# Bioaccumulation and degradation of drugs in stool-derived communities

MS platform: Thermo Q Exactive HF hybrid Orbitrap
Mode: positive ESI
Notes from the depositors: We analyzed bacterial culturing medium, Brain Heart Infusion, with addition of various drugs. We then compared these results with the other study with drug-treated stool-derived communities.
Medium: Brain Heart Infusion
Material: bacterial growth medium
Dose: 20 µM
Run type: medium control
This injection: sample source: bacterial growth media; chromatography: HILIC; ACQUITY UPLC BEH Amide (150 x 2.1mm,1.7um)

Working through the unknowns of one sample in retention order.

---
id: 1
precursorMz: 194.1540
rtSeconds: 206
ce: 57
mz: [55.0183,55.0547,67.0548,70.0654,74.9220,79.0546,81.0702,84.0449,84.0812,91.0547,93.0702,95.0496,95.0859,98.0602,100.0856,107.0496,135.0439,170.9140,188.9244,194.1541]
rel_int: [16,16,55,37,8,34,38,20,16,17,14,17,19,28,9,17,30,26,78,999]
label: ["C3H3O+","C4H7+","C5H7+","C4H8N+",null,"C6H7+","C6H9+","C4H6NO+","C5H10N+","C7H7+","C7H9+","C6H7O+ (C6H13N lost)","C7H11+ (C5H9NO lost)","C5H8NO+ (C7H12 lost)",null,"C7H7O+ (C5H13N lost)",null,null,null,"C12H20NO+ (precursor)"]
ID: Ion formula C12H20NO+; adduct and structure open. Confidence 0.99.

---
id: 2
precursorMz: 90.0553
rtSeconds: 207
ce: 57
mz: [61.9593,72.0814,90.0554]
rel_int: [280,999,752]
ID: Ion formula C3H8NO2+; adduct and structure open. This scan alone may not settle the call. Some main peaks are unassigned, so the spectrum may be mixed.

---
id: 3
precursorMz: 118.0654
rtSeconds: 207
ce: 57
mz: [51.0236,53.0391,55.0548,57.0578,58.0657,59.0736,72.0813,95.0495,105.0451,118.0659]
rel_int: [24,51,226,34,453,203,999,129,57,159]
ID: Ion formula C8H8N+; adduct and structure open. The spectrum may be mixed.

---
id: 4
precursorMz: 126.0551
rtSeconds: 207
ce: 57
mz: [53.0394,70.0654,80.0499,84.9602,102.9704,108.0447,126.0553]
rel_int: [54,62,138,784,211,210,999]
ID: Ion formula C6H8NO2+; adduct and structure open. The spectrum may be mixed.

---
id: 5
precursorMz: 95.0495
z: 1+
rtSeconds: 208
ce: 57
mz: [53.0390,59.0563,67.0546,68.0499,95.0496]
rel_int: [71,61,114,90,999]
label: ["C4H5+ (C2H2O lost)",null,"C5H7+ (CO lost)",null,"C6H7O+ (precursor)"]
ID: C6H7O+; most likely C6H6O as [M+H]+. No structure assigned. This scan alone may not settle the call. Confidence 0.74.
Ranked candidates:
- Phenol, Oc1ccccc1 as [M+H]+, p=0.34
- bicyclo[2.2.0]hex-5-en-2-one, O=C1CC2C=CC12 as [M+H]+, p=0.05
- 2-methylpyrylium, Cc1cccc[o+]1 as [M]+, p=0.03
- other, p=0.58

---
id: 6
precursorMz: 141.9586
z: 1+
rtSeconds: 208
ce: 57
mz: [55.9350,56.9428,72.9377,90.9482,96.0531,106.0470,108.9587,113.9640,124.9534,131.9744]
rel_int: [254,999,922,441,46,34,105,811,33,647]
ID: Likely inorganic or metal-containing ion. Confidence 0.80.

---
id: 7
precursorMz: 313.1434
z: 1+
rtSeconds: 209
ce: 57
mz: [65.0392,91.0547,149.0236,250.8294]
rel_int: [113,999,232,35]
label: ["C5H5+","C7H7+","C8H5O3+",null]
ID: [M+H]+ of C19H20O4; probably Benzyl butyl phthalate, CCCCOC(=O)c1ccccc1C(=O)OCc1ccccc1 or a near isomer. Confidence 0.85.
Ranked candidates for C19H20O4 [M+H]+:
- Benzyl butyl phthalate, CCCCOC(=O)c1ccccc1C(=O)OCc1ccccc1, p=0.85
- other, p=0.15

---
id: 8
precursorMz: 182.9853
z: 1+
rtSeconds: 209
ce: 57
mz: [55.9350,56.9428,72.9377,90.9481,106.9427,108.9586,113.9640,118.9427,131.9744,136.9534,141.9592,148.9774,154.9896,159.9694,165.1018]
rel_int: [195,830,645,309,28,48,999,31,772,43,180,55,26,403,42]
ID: Likely inorganic or metal-containing ion. Confidence 0.80.

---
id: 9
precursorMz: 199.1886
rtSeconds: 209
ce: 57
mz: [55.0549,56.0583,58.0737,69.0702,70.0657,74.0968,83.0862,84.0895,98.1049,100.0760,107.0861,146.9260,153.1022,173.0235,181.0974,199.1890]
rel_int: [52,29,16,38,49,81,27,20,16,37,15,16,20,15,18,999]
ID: [M+H]+ of C12H23NO, probably Azacyclotridecan-2-one, O=C1CCCCCCCCCCCN1. The selected precursor is its M+1 isotope peak. Confidence 0.72.

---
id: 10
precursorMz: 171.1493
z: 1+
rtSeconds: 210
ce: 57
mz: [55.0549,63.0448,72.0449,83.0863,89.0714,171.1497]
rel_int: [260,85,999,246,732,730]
label: ["C4H7+",null,"C3H6NO+ (C6H13N lost)","C6H11+ (C3H8N2O lost)","C3H9N2O+ (C6H10 lost)","C9H19N2O+ (precursor)"]
ID: C9H19N2O+; most likely C9H18N2O as [M+H]+. No structure assigned. Confidence 0.90.
Ranked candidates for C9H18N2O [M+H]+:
- 3-Cyclohexyl-1,1-dimethylurea, CN(C)C(=O)NC1CCCCC1, p=0.28
- other, p=0.72

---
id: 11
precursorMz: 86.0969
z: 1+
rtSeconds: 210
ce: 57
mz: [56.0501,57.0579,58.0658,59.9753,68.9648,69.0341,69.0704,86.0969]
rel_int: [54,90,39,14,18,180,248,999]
label: ["C3H6N+ (C2H6 lost)",null,"C3H8N+ (C2H4 lost)",null,null,null,"C5H9+ (NH3 lost)","C5H12N+ (precursor)"]
ID: C5H12N+; most likely C5H11N as [M+H]+. No structure assigned. Confidence 0.79.
Ranked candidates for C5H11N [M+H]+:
- pentan-2-imine, CCCC(C)=N, p=0.15
- Piperidine, C1CCNCC1, p=0.10
- other, p=0.75

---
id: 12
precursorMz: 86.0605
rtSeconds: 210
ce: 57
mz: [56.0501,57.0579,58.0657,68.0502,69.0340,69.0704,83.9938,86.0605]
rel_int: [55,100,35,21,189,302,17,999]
label: ["C3H6N+ (CH2O lost)",null,"C3H8N+ (CO lost)","C4H6N+ (H2O lost)","C4H5O+ (NH3 lost)",null,null,"C4H8NO+ (precursor)"]
ID: C4H8NO+; most likely C4H7NO as [M+H]+. No structure assigned. Confidence 0.95. The spectrum may be mixed.
Ranked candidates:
- 2-Pyrrolidinone, OC1=NCCC1 as [M+H]+, p=0.12
- gamma-Aminobutyric acid, NCCCC(=O)O as [M+H-H2O]+, p=0.04
- other, p=0.84

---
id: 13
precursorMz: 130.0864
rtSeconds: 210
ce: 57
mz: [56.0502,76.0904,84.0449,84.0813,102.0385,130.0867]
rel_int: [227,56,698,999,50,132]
label: ["C3H6N+ (C3H6O2 lost)",null,"C4H6NO+ (C2H6O lost)","C5H10N+ (CH2O2 lost)",null,"C6H12NO2+ (precursor)"]
ID: [M+H]+ of C6H11NO2; best candidate, uncertain: Pipecolic acid, O=C(O)C1CCCCN1. Likely class: Carboxylic acids and derivatives. Confidence 0.69.
Ranked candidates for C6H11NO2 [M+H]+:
- Pipecolic acid, O=C(O)C1CCCCN1, p=0.69
- other, p=0.31

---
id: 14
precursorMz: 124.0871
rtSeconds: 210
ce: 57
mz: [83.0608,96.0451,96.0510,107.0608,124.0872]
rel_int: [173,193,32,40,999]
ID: Ion formula C6H10N3+; adduct and structure open.

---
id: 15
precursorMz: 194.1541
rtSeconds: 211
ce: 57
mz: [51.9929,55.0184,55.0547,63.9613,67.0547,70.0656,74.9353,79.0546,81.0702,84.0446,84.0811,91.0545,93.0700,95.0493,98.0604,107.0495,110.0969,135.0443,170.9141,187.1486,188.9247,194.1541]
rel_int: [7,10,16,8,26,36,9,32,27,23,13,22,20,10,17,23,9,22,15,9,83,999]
label: [null,"C3H3O+","C4H7+",null,"C5H7+","C4H8N+",null,"C6H7+","C6H9+","C4H6NO+","C5H10N+","C7H7+","C7H9+","C6H7O+ (C6H13N lost)","C5H8NO+ (C7H12 lost)","C7H7O+ (C5H13N lost)","C7H12N+ (C5H8O lost)",null,null,null,null,"C12H20NO+ (precursor)"]
ID: Ion formula C12H20NO+; adduct and structure open. Confidence 0.99.

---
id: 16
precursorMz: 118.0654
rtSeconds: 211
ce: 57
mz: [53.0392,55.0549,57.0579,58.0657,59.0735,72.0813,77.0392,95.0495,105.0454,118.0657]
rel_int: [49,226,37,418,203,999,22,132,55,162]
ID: Ion formula C8H8N+; adduct and structure open. The spectrum may be mixed.

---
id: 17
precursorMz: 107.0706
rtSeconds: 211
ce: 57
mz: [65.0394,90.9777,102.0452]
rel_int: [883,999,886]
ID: Ion formula probably C4H11O3+. Possibly formed in the source. Some main peaks are unassigned, so the spectrum may be mixed.

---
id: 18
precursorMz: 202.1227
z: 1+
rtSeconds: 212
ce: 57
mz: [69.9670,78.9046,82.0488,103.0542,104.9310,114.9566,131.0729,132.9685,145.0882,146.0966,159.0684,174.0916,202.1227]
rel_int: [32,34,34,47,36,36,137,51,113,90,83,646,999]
label: [null,null,null,"C8H7+ (C5H9NO lost)",null,null,"C9H9N+•",null,"C10H11N+•","C10H12N+ (C3H4O lost)","C10H9NO+•","C11H12NO+ (C2H4 lost)","C13H16NO+ (precursor)"]
ID: [M+H]+ of C13H15NO; best candidate, uncertain: 6-ethoxy-2,4-dimethylquinoline, CCOc1ccc2nc(C)cc(C)c2c1. Confidence 0.65.
Ranked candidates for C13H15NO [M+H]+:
- 6-ethoxy-2,4-dimethylquinoline, CCOc1ccc2nc(C)cc(C)c2c1, p=0.65
- other, p=0.35

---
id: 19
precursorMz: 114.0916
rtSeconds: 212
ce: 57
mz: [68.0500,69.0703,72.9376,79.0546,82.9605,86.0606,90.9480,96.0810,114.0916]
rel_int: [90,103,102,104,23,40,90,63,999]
label: ["C4H6N+ (C2H6O lost)","C5H9+ (CH3NO lost)",null,"C6H7+ (H2O + NH3 lost)",null,"C4H8NO+ (C2H4 lost)",null,"C6H10N+ (H2O lost)","C6H12NO+ (precursor)"]
ID: C6H12NO+; most likely C6H11NO as [M+H]+. No structure assigned. Confidence 0.71.
Ranked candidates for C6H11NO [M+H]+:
- Caprolactam, OC1=NCCCCC1, p=0.21
- cyclopentanecarboxamide, NC(=O)C1CCCC1, p=0.03
- 2-hydroxyhexanenitrile, CCCCC(O)C#N, p=0.03
- other, p=0.73

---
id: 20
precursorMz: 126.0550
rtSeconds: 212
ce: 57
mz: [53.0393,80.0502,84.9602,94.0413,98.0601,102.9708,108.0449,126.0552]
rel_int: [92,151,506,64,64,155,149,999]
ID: C6H8NO2+; most likely C6H7NO2 as [M+H]+. No structure assigned.

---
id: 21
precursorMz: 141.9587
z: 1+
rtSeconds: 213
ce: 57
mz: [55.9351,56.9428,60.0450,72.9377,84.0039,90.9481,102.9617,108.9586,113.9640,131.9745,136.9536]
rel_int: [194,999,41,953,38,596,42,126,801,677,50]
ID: Likely inorganic or metal-containing ion. Confidence 0.80.

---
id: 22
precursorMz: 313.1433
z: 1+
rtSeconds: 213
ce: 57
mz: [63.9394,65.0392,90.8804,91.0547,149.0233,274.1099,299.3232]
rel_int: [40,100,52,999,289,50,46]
label: [null,"C5H5+",null,"C7H7+","C8H5O3+",null,null]
ID: [M+H]+ of C19H20O4; probably Benzyl butyl phthalate, CCCCOC(=O)c1ccccc1C(=O)OCc1ccccc1 or a near isomer. Likely class: Benzene and substituted derivatives. Confidence 0.84.
Ranked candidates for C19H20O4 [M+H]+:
- Benzyl butyl phthalate, CCCCOC(=O)c1ccccc1C(=O)OCc1ccccc1, p=0.84
- other, p=0.16
